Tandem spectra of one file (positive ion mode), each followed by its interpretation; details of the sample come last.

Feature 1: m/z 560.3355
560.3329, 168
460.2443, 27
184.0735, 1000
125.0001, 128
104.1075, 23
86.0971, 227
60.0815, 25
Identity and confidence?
Likely formula C28H50NO8P ([M+H]+, ion C28H51NO8P+). Likely class: Glycerophospholipids. Collision energy 27.5.
Peak formulas, by exact mass: m/z 560.3329 C28H51NO8P+ precursor; m/z 184.0735 C5H15NO4P+; m/z 125.0001 C2H6O4P+; m/z 86.0971 C5H12N+

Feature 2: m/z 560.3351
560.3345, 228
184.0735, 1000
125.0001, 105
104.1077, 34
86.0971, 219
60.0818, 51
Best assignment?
Likely formula C28H50NO8P ([M+H]+, ion C28H51NO8P+). Likely class: Glycerophospholipids. Collision energy 27.5.
Peak formulas, by exact mass: m/z 560.3345 C28H51NO8P+ precursor; m/z 184.0735 C5H15NO4P+; m/z 125.0001 C2H6O4P+; m/z 86.0971 C5H12N+; m/z 60.0818 C3H10N+

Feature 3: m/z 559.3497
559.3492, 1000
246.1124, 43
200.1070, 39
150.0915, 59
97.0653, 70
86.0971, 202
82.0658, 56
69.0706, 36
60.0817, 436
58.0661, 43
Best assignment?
Low-mass fragments fit 150.0915 C9H12NO+, 97.0653 C6H9O+, 86.0971 C5H12N+, 82.0658 C5H8N+, 69.0706 C5H9+. Commonly read as 86.0971 (leucine or isoleucine immonium), though other structures fit. Collision energy 27.5.

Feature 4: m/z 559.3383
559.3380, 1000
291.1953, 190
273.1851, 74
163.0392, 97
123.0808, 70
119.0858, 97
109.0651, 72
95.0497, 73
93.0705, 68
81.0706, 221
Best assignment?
Tentative composition C31H47N2O7+. Collision energy 27.5.
Peak formulas, by exact mass: m/z 559.3380 C31H47N2O7+ precursor; m/z 291.1953 C18H27O3+; m/z 273.1851 C18H25O2+; m/z 163.0392 C9H7O3+; m/z 123.0808 C8H11O+; m/z 119.0858 C9H11+; m/z 109.0651 C7H9O+; m/z 95.0497 C6H7O+; m/z 93.0705 C7H9+; m/z 81.0706 C6H9+

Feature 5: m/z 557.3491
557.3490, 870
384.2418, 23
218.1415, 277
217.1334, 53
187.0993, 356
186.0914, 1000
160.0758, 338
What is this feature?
Formula candidates: C34H45N4O3+ 0.15. Collision energy 27.5.

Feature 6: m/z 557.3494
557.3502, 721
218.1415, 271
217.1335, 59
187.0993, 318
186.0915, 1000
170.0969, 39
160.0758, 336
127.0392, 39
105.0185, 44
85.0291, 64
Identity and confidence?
Low-mass fragments fit 85.0291 C4H5O2+. Formula candidates: C34H45N4O3+ 0.11. Collision energy 27.5.

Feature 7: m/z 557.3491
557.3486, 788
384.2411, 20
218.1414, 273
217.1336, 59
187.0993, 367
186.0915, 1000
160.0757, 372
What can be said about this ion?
Formula candidates: C34H45N4O3+ 0.15. Collision energy 27.5.

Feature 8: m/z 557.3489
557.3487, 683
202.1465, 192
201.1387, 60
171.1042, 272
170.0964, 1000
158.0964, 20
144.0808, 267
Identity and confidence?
Tentative composition C34H45N4O3+. Collision energy 27.5.
Chance of each structure for C34H44N4O3 [M+H]+: COCCCC(c1c[nH]c2ccccc12)N(C(=O)C1CNCC(N(Cc2ccccc2)C(=O)C2CCC2)C1)C1CC1 28%; other 72%
Peak formulas, by exact mass: m/z 557.3487 C34H45N4O3+ precursor; m/z 202.1465 C13H18N2+•; m/z 201.1387 C13H17N2+; m/z 171.1042 C12H13N+•; m/z 170.0964 C12H12N+; m/z 144.0808 C10H10N+

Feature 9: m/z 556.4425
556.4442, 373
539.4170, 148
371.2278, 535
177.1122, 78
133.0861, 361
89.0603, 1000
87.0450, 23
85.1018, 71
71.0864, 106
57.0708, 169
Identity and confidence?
Tentatively Octaethylene glycol monododecyl ether, CCCCCCCCCCCCOCCOCCOCCOCCOCCOCCOCCOCCO or a related isomer (C28H58O9, [M+NH4]+). Likely class: Organooxygen compounds. Collision energy 27.5.
Chance of each structure for C28H58O9 [M+NH4]+: Octaethylene glycol monododecyl ether, CCCCCCCCCCCCOCCOCCOCCOCCOCCOCCOCCOCCO 64%; CCCCCCCCCCCOCC(C)OCCOCCOCCOCCOCCOCCOCCO 3%; CCCCCCCCCCOCC(C)OCC(C)OCCOCCOCCOCCOCCOCCO 3%; other 30%
Peak formulas, by exact mass: m/z 556.4442 C28H62NO9+ precursor; m/z 539.4170 C28H59O9+; m/z 371.2278 C16H35O9+; m/z 177.1122 C8H17O4+; m/z 133.0861 C6H13O3+; m/z 89.0603 C4H9O2+; m/z 85.1018 C6H13+; m/z 71.0864 C5H11+; m/z 57.0708 C4H9+

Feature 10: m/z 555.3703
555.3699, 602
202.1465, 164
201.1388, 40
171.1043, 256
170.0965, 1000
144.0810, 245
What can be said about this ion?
Low-mass fragments fit 170.0965 C12H12N+, 144.0810 C10H10N+. Formula candidates: C35H47N4O2+ 0.10. Collision energy 27.5.

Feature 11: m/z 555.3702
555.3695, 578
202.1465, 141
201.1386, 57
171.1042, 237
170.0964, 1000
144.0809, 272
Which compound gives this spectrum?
Low-mass fragments fit 170.0964 C12H12N+, 144.0809 C10H10N+. Formula candidates: C35H47N4O2+ 0.08. Collision energy 27.5.

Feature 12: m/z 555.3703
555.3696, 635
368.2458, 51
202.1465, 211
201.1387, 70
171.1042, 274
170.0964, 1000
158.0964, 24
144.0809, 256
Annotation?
Low-mass fragments fit 170.0964 C12H12N+, 144.0809 C10H10N+. Formula candidates: C35H47N4O2+ 0.09. Collision energy 27.5.

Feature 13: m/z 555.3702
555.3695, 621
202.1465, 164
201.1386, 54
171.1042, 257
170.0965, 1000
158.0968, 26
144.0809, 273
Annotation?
Low-mass fragments fit 170.0965 C12H12N+, 144.0809 C10H10N+. Formula candidates: C35H47N4O2+ 0.09. Collision energy 27.5.

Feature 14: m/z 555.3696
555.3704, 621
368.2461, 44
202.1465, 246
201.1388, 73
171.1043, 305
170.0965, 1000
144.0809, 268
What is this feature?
Low-mass fragments fit 170.0965 C12H12N+, 144.0809 C10H10N+. Formula candidates: C35H47N4O2+ 0.20. Collision energy 27.5.

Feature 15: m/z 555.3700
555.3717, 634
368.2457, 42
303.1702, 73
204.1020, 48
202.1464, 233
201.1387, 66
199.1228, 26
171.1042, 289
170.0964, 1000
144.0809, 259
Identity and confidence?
Low-mass fragments fit 170.0964 C12H12N+, 144.0809 C10H10N+. Formula candidates: C35H47N4O2+ 0.13. Collision energy 27.5.

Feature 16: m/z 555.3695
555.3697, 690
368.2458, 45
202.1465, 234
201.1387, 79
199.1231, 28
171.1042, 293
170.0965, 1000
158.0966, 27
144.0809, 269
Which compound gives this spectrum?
Low-mass fragments fit 170.0965 C12H12N+, 144.0809 C10H10N+. Formula candidates: C35H47N4O2+ 0.19. Collision energy 27.5.

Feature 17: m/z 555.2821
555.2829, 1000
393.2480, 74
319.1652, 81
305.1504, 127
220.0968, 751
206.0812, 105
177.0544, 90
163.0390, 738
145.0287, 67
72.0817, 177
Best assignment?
Likely formula C29H38N4O7 ([M+H]+, ion C29H39N4O7+). Collision energy 27.5.
Peak formulas, by exact mass: m/z 555.2829 C29H39N4O7+ precursor; m/z 319.1652 C17H23N2O4+; m/z 305.1504 C16H21N2O4+; m/z 220.0968 C12H14NO3+; m/z 206.0812 C11H12NO3+; m/z 177.0544 C10H9O3+; m/z 163.0390 C9H7O3+; m/z 145.0287 C9H5O2+; m/z 72.0817 C4H10N+

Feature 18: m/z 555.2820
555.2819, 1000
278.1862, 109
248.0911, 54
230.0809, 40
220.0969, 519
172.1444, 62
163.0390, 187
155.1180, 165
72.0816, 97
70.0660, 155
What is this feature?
Likely formula C29H38N4O7 ([M+H]+, ion C29H39N4O7+). Collision energy 27.5.
Peak formulas, by exact mass: m/z 555.2819 C29H39N4O7+ precursor; m/z 278.1862 C15H24N3O2+; m/z 248.0911 C11H12N4O3+•; m/z 230.0809 C13H12NO3+; m/z 220.0969 C12H14NO3+; m/z 172.1444 C8H18N3O+; m/z 163.0390 C9H7O3+; m/z 155.1180 C8H15N2O+; m/z 72.0816 C4H10N+; m/z 70.0660 C4H8N+

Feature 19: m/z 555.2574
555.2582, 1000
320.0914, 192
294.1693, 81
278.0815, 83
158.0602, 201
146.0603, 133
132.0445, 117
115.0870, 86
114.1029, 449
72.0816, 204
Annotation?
Low-mass fragments fit 115.0870 C5H11N2O+, 114.1029 C5H12N3+. Collision energy 27.5.

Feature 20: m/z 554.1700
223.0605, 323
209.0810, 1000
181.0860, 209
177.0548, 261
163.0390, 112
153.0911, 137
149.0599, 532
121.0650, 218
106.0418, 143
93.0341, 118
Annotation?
Low-mass fragments fit 121.0650 C8H9O+, 93.0341 C6H5O+. Formula candidates: C21H32NO16+ 0.36; C25H32NO11S+ 0.08. Collision energy 27.5.

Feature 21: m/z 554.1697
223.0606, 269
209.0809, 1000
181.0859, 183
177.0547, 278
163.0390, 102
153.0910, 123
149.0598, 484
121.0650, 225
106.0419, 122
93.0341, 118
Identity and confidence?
Formula candidates: C25H32NO11S+ 0.73. Assuming C25H32NO11S+: main product ions: 223.0606 C11H11O5+, 209.0809 C11H13O4+, 181.0859 C10H13O3+, 177.0547 C10H9O3+, 163.0390 C9H7O3+, 153.0910 C9H13O2+, 149.0598 C9H9O2+, 121.0650 C8H9O+, 93.0341 C6H5O+. Collision energy 27.5.

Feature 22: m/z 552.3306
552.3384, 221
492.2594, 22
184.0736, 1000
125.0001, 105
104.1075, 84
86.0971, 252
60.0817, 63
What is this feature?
A weak lead: LPC 18:2;O2, C26H50NO9P, [M+H]+. Collision energy 27.5.
Peak formulas, by exact mass: m/z 184.0736 C5H15NO4P+; m/z 125.0001 C2H6O4P+; m/z 104.1075 C5H14NO+; m/z 86.0971 C5H12N+; m/z 60.0817 C3H10N+

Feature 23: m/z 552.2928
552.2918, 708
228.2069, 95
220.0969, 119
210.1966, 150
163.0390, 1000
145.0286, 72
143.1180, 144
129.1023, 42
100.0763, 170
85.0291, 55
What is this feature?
Low-mass fragments fit 143.1180 C7H15N2O+, 100.0763 C5H10NO+, 85.0291 C4H5O2+. Formula candidates: C27H42N3O9+ 0.10. Collision energy 27.5.

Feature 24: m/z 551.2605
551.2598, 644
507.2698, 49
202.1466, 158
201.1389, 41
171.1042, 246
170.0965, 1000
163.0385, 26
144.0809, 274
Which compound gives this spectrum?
Formula candidates: C27H39N2O10+ 0.51. Assuming C27H39N2O10+: fragment formulas: 507.2698 C26H39N2O8+, 201.1389 C13H17N2+, 170.0965 C12H12N+, 144.0809 C10H10N+. Collision energy 27.5.

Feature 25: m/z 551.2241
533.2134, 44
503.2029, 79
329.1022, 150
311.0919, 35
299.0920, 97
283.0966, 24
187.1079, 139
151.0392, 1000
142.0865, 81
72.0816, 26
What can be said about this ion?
Formula candidates: C26H35N2O11+ 0.70. Assuming C26H35N2O11+: assigned ions: 533.2134 C26H33N2O10+, 503.2029 C25H31N2O9+, 329.1022 C18H17O6+, 299.0920 C17H15O5+, 187.1079 C8H15N2O3+, 151.0392 C8H7O3+, 142.0865 C7H12NO2+. Collision energy 27.5.

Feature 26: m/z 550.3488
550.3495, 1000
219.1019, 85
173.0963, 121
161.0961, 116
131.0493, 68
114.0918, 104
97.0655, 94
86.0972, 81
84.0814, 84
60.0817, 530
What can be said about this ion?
Low-mass fragments fit 114.0918 C6H12NO+, 97.0655 C6H9O+, 86.0972 C5H12N+, 84.0814 C5H10N+. Commonly read as 86.0972 (leucine or isoleucine immonium), 84.0814 (lysine or pipecolate immonium), though other structures fit. Collision energy 27.5.

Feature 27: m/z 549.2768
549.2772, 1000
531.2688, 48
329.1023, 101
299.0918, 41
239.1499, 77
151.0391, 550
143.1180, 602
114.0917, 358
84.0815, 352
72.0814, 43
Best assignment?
Low-mass fragments fit 143.1180 C7H15N2O+, 114.0917 C6H12NO+, 84.0815 C5H10N+, 72.0814 C4H10N+. Commonly read as 84.0815 (lysine or pipecolate immonium), though other structures fit. Collision energy 27.5.

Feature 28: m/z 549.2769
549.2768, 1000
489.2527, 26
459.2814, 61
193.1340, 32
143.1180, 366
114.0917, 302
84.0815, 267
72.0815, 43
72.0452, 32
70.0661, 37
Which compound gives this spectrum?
Low-mass fragments fit 143.1180 C7H15N2O+, 114.0917 C6H12NO+, 84.0815 C5H10N+. Commonly read as 84.0815 (lysine or pipecolate immonium), though other structures fit. Formula candidates: C23H41N4O11+ 0.37. Collision energy 27.5.

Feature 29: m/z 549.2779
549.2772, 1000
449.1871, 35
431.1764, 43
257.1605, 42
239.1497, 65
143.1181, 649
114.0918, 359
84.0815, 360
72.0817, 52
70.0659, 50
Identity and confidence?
Low-mass fragments fit 143.1181 C7H15N2O+, 114.0918 C6H12NO+. Collision energy 27.5.

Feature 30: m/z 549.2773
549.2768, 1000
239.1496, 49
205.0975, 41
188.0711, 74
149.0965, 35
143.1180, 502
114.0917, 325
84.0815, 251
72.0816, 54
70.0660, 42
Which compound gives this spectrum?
Low-mass fragments fit 149.0965 C10H13O+, 143.1180 C7H15N2O+, 114.0917 C6H12NO+. Collision energy 27.5.

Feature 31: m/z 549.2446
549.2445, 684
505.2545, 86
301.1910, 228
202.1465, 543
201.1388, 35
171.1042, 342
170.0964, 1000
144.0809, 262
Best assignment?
Formula candidates: C27H37N2O10+ 0.56. Assuming C27H37N2O10+: peaks explained: 505.2545 C26H37N2O8+, 301.1910 C18H25N2O2+, 170.0964 C12H12N+, 144.0809 C10H10N+. Collision energy 27.5.

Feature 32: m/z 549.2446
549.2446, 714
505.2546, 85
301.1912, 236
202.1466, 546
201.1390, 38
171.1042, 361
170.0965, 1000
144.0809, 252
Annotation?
Formula candidates: C27H37N2O10+ 0.53. Assuming C27H37N2O10+: fragments: 505.2546 C26H37N2O8+, 301.1912 C18H25N2O2+, 170.0965 C12H12N+, 144.0809 C10H10N+. Collision energy 27.5.

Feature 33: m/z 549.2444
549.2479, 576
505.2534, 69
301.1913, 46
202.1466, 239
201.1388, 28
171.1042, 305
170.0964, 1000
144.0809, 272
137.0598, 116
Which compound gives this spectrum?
Low-mass fragments fit 170.0964 C12H12N+, 144.0809 C10H10N+. Collision energy 27.5.

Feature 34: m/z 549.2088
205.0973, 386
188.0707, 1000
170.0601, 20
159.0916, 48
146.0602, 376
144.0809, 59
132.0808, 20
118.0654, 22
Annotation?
Low-mass fragments fit 144.0809 C10H10N+. Formula candidates: C26H33N2O11+ 0.33; C27H37N2O6S2+ 0.12. Collision energy 27.5.

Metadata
Source given for the study: Selaginella moellendorffii
Acquired on: Q Exactive
Study: Reference metabolome of Selaginella moellendorffii, several tissues, redundant spectra removed
